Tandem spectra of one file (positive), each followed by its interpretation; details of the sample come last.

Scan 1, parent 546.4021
intense, > 50 %: 133.0866,291.2335 [C19H31O2+]. moderate, 10–50 %: 121.0654 [C8H9O+],165.0916 [C10H13O2+],177.1135,209.1197,247.2067 [C17H27O+],403.2380. faint, ≤ 10 %: 91.0920,128.9554,251.8519,292.1675,335.2604,393.2980,454.3013,462.7646,503.0321,506.4413.
ID: Tentatively CCCCCCCCCc1ccc(OCCOCCOCCOCCOCCOCCOCCO)cc1 or a related isomer (C29H52O8, [M+NH4]+). RT 766 s.
Ranked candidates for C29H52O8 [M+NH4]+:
- 21% CCCCCCCCCc1ccc(OCCOCCOCCOCCOCCOCCOCCO)cc1
- 17% CCCCCCC(C)(C)c1ccc(OCCOCCOCCOCCOCCOCCOCCO)cc1
- 62% none of these

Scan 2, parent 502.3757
intense, > 50 %: 133.0865,165.0919 [C10H13O2+],291.2331. moderate, 10–50 %: 121.0651 [C8H9O+],177.1126,209.1176 [C12H17O3+],247.2068 [C17H27O+],264.2684,359.2082 [C18H31O7+]. faint, ≤ 10 %: 144.9725,147.0811 [C10H11O+],176.9370,286.0553,354.9020,362.8635,436.3613,481.0763,489.7416.
ID: Tentatively CCCCCCCCCc1ccc(OCCOCCOCCOCCOCCOCCO)cc1 or a related isomer (C27H48O7, [M+NH4]+). Likely class: Benzene and substituted derivatives. RT 767 s.
Ranked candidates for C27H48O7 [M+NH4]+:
- 37% CCCCCCCCCc1ccc(OCCOCCOCCOCCOCCOCCO)cc1
- 29% CCCCCCC(C)(C)c1ccc(OCCOCCOCCOCCOCCOCCO)cc1
- 4% CCC(C)CCC(CC)c1ccc(OCCOCCOCCOCCOCCOCCO)cc1
- 30% none of these

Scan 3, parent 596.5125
intense, > 50 %: 133.0867. moderate, 10–50 %: 177.1133. faint, ≤ 10 %: 97.1014 [C7H13+],100.9089,111.1169 [C8H15+],111.9643,117.0913 [C6H13O2+],128.9536,145.8909,147.8161,147.9193,168.8419,261.3014,315.3284,323.9573,327.2026 [C14H31O8+],393.1322,503.0973.
ID: Tentatively CCCCCCCCCCCCCCCCCCOCCOCCOCCOCCOCCOCCOCCO or a related isomer (C32H66O8, [M+NH4]+). Likely class: Organooxygen compounds. RT 780 s.
Ranked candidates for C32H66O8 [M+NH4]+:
- 65% CCCCCCCCCCCCCCCCCCOCCOCCOCCOCCOCCOCCOCCO
- 35% none of these

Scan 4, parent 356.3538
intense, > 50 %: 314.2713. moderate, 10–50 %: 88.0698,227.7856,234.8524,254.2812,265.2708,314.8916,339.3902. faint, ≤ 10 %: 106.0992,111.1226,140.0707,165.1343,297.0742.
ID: Ion formula C22H46NO2+; adduct and structure open. Some main peaks are unassigned, so the spectrum may be mixed. RT 784 s.

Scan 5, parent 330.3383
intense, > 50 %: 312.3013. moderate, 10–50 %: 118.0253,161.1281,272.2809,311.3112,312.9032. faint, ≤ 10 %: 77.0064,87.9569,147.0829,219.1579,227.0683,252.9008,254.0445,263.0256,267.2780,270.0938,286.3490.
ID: Best ion formula, uncertain: C20H44NO2+. RT 789 s.

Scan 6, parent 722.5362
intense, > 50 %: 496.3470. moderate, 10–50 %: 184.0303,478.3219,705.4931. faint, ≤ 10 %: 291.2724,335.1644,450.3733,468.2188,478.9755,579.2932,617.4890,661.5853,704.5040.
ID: Best ion formula, uncertain: C38H77NO9P+. This scan alone may not settle the call. RT 789 s.

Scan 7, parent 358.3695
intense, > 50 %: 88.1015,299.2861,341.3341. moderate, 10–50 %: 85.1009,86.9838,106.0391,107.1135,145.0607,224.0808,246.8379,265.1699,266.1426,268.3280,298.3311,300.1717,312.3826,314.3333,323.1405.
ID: Best ion formula, uncertain: C22H48NO2+. RT 794 s.

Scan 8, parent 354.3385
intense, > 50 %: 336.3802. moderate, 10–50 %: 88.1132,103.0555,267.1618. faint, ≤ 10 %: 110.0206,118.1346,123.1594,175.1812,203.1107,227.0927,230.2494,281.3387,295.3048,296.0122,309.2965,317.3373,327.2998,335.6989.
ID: Best ion formula, uncertain: C22H44NO2+. Some main peaks are unassigned, so the spectrum may be mixed. RT 800 s.

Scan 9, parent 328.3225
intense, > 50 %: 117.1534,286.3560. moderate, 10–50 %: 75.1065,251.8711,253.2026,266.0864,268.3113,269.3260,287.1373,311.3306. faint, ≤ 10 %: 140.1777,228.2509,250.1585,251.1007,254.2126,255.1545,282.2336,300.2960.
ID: Best ion formula, uncertain: C20H42NO2+. Some main peaks are unassigned, so the spectrum may be mixed. RT 801 s.

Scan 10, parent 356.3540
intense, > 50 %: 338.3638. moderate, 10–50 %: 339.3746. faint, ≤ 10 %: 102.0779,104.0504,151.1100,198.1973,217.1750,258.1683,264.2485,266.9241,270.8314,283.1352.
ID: Ion formula C22H46NO2+; adduct and structure open. Some main peaks are unassigned, so the spectrum may be mixed. RT 804 s.

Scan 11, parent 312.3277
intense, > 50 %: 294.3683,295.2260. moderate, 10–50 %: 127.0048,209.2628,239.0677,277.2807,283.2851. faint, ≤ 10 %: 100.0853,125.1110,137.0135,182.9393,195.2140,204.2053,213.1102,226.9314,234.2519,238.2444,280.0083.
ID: Best ion formula, uncertain: C20H42NO+. This scan alone may not settle the call. Some main peaks are unassigned, so the spectrum may be mixed. RT 807 s.

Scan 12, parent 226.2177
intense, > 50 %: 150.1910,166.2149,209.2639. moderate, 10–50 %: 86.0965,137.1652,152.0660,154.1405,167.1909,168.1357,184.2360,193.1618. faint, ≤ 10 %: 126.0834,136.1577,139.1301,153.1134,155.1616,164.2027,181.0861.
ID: Best ion formula, uncertain: C14H28NO+. Another ion of the same compound would help confirm this. Some main peaks are unassigned, so the spectrum may be mixed. RT 808 s.

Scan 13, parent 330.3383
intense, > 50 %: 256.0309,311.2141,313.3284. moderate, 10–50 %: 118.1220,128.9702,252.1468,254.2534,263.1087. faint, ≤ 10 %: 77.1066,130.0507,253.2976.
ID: Best ion formula, uncertain: C20H44NO2+. Some main peaks are unassigned, so the spectrum may be mixed. RT 809 s.

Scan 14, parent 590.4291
intense, > 50 %: 133.0866,291.2332 [C19H31O2+]. moderate, 10–50 %: 121.0649 [C8H9O+],165.0918 [C10H13O2+],177.1123,209.1183 [C12H17O3+],247.2067 [C17H27O+]. faint, ≤ 10 %: 114.8792,121.9985,146.0635,147.0808 [C10H11O+],193.1220,265.2203,300.3368,335.2559,347.7527,374.7502,442.9817.
ID: Tentatively CCCCCCCCCc1ccc(OCCOCCOCCOCCOCCOCCOCCOCCO)cc1 or a related isomer (C31H56O9, [M+NH4]+). RT 811 s.
Ranked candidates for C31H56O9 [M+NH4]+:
- 34% CCCCCCCCCc1ccc(OCCOCCOCCOCCOCCOCCOCCOCCO)cc1
- 4% CCC(C)CCC(CC)c1ccc(OCCOCCOCCOCCOCCOCCOCCOCCO)cc1
- 4% CCCCCCC(C)(C)c1ccc(OCCOCCOCCOCCOCCOCCOCCOCCO)cc1
- 3% CCCCC(CCCC)c1ccc(OCCOCCOCCOCCOCCOCCOCCOCCO)cc1
- 55% none of these

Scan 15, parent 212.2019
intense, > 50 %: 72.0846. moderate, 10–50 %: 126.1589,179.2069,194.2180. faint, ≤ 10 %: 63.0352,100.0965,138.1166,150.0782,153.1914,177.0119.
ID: Best ion formula, uncertain: C13H26NO+. Some main peaks are unassigned, so the spectrum may be mixed. RT 813 s.

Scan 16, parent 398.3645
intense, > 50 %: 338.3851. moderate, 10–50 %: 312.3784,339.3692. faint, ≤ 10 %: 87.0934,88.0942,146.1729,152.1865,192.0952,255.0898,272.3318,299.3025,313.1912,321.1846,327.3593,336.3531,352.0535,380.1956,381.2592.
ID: Ion formula C24H48NO3+; adduct and structure open. This scan alone may not settle the call. Some main peaks are unassigned, so the spectrum may be mixed. RT 818 s.

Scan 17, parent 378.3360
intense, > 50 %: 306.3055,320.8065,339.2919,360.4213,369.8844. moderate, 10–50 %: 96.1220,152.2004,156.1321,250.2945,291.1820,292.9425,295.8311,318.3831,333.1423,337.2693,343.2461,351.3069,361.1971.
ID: Best ion formula, uncertain: C22H45NNaO2+. Another ion of the same compound would help confirm this. Some main peaks are unassigned, so the spectrum may be mixed. RT 820 s.

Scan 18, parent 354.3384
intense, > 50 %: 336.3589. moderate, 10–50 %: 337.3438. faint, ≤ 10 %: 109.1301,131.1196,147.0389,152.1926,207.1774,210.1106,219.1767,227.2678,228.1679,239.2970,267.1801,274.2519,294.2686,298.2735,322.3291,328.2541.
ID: Best ion formula, uncertain: C22H44NO2+. Some main peaks are unassigned, so the spectrum may be mixed. RT 820 s.

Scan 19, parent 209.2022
intense, > 50 %: 209.2015 [precursor]. faint, ≤ 10 %: 100.1125 [C6H14N+],139.1237 [C8H15N2+ (loss of C5H10)],153.1396 [C9H17N2+ (loss of C4H8)],182.1916 [C12H24N+ (loss of HCN)].
ID: Ion C13H25N2+, likely [M+H]+ of C13H24N2; structure open. RT 821 s.

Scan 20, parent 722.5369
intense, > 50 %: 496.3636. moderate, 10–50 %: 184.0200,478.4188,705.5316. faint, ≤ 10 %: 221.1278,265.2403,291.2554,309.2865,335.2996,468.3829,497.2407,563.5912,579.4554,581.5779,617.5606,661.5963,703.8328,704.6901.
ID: Best ion formula, uncertain: C38H77NO9P+. This scan alone may not settle the call. RT 822 s.

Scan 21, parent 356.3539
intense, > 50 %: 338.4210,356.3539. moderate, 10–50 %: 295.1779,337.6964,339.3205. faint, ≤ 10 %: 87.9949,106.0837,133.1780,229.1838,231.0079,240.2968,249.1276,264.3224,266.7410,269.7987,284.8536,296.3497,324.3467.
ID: Ion formula C22H46NO2+; adduct and structure open. This scan alone may not settle the call. Some main peaks are unassigned, so the spectrum may be mixed. RT 825 s.

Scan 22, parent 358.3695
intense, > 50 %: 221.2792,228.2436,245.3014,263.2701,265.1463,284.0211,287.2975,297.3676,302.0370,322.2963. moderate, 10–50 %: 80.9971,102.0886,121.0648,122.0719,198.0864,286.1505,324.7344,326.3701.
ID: Ion formula C22H48NO2+; adduct and structure open. RT 825 s.

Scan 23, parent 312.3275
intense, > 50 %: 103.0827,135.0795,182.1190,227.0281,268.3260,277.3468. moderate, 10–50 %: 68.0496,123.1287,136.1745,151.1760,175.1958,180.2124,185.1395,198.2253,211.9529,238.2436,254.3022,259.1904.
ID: Best ion formula, uncertain: C20H42NO+. This scan alone may not settle the call. Some main peaks are unassigned, so the spectrum may be mixed. RT 827 s.

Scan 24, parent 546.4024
intense, > 50 %: 133.0866,291.2336 [C19H31O2+]. moderate, 10–50 %: 121.0653 [C8H9O+],165.0914 [C10H13O2+],177.1132,209.1187 [C12H17O3+],247.2068 [C17H27O+],403.2355 [C20H35O8+]. faint, ≤ 10 %: 123.0832,162.9283,163.1136,187.7757,214.8409,224.0676,254.1601 [C10H24NO6+],296.3640,464.4300,503.7858.
ID: Tentatively CCCCCCCCCc1ccc(OCCOCCOCCOCCOCCOCCOCCO)cc1 or a related isomer (C29H52O8, [M+NH4]+). RT 828 s.
Ranked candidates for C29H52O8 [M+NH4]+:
- 21% CCCCCCCCCc1ccc(OCCOCCOCCOCCOCCOCCOCCO)cc1
- 17% CCCCCCC(C)(C)c1ccc(OCCOCCOCCOCCOCCOCCOCCO)cc1
- 62% none of these

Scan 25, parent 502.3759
intense, > 50 %: 133.0866,291.2329. moderate, 10–50 %: 121.0652 [C8H9O+],165.0922 [C10H13O2+],177.1133,209.1171,247.2073 [C17H27O+],271.1532,335.2561,359.2078 [C18H31O7+]. faint, ≤ 10 %: 124.9537,236.9206,264.2697 [C18H34N+],283.0513,285.2336,425.0307,461.8594,485.3491 [C27H49O7+ (loss of NH3)].
ID: Tentatively CCCCCCCCCc1ccc(OCCOCCOCCOCCOCCOCCO)cc1 or a related isomer (C27H48O7, [M+NH4]+). Likely class: Benzene and substituted derivatives. RT 828 s.
Ranked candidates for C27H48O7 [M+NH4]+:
- 37% CCCCCCCCCc1ccc(OCCOCCOCCOCCOCCOCCO)cc1
- 29% CCCCCCC(C)(C)c1ccc(OCCOCCOCCOCCOCCOCCO)cc1
- 4% CCC(C)CCC(CC)c1ccc(OCCOCCOCCOCCOCCOCCO)cc1
- 30% none of these

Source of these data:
Source: Homo sapiens
Mass spectrometer: LTQ Orbitrap Velos
Preparation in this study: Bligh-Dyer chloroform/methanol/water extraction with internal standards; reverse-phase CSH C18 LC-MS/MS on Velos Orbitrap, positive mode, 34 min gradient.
This injection: strain: HEK293T; treatment: viral protein orf7a plasmid; material: cells; time: 48 h
Study: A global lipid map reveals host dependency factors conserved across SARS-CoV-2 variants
